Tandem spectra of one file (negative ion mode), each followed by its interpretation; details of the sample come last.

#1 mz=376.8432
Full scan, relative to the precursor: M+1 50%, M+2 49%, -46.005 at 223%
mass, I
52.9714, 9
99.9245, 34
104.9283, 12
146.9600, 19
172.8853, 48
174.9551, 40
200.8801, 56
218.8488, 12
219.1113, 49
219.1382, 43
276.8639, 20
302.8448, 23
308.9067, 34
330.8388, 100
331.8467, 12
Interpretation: Likely inorganic or metal-containing ion. Observed at 1.1 min. CE 40.

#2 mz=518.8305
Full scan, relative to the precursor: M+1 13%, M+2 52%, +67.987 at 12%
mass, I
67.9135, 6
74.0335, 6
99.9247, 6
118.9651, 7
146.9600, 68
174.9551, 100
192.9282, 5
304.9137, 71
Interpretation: Likely inorganic or metal-containing ion. Observed at 1.1 min. CE 40.

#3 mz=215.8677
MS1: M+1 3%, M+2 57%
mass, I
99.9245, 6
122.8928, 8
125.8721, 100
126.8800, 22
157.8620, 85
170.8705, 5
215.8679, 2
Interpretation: Likely inorganic or metal-containing ion. Observed at 1.1 min. CE 40.

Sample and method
Organism: Edwardsiella tarda
Mass spectrometer: Agilent 6470A
Run details: time: 5 h; treatment: exogenous L-arginine; material: Bacterial cells; strain: ATCC 15947; medium: M9 minimal medium; sample source: Wild-type
Dataset: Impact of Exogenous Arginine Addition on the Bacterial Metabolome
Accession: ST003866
